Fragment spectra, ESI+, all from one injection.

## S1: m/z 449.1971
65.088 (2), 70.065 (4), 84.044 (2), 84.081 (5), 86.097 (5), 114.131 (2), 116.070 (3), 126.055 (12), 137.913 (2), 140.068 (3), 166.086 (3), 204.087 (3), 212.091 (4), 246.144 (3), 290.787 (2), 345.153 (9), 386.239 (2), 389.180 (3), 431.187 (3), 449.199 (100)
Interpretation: Precursor loses H2O to 431.187. Small ions: 116.070 C5H10NO2+, 86.097 C5H12N+, 84.081 C5H10N+, 84.044 C4H6NO+, 70.065 C4H8N+. No confident formula. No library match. It comes off at 0.6 min.

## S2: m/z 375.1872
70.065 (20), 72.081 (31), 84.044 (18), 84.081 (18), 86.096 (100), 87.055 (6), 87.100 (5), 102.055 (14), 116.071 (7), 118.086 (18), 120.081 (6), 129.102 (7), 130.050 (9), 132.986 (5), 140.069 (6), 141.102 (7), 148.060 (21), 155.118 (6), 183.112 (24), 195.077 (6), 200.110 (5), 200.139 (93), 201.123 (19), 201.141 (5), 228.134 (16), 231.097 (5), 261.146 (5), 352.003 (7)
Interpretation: [M+H]+ of C15H26N4O7; a weak lead is Leu-Asn-Glu, CC(C)CC(N)C(=O)NC(CC(N)=O)C(=O)NC(CCC(=O)O)C(=O)O or something close to it. Class: Polypeptides. Confidence 0.51. It comes off at 0.6 min.
Assigned peaks: 70.065: C4H8N+; 72.081: C4H10N+; 84.044: C4H6NO+; 84.081: C5H10N+; 86.096: C5H12N+; 87.055: C3H7N2O+; 102.055: C4H8NO2+; 116.071: C5H10NO2+; 118.086: C5H12NO2+; 120.081: C8H10N+; 129.102: C6H13N2O+; 130.050: C5H8NO3+; 141.102: C7H13N2O+; 148.060: C5H10NO4+; 155.118: C8H15N2O+; 183.112: C9H15N2O2+; 195.077: C9H11N2O3+; 200.139: C9H18N3O2+; 201.123: C9H17N2O3+; 228.134: C10H18N3O3+; 231.097: C9H15N2O5+

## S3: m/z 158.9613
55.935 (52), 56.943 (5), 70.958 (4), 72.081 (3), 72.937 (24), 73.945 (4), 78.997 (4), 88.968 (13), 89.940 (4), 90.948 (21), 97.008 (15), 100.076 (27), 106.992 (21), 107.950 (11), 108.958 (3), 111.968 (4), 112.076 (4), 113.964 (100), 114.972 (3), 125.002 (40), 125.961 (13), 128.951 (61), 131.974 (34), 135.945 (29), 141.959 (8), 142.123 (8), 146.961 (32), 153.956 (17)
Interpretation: Reads as inorganic or metal-containing ion. Confidence 0.80. It comes off at 0.6 min.

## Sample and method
Organism or sample type: Mus musculus
Mass spectrometer: Q Exactive
Study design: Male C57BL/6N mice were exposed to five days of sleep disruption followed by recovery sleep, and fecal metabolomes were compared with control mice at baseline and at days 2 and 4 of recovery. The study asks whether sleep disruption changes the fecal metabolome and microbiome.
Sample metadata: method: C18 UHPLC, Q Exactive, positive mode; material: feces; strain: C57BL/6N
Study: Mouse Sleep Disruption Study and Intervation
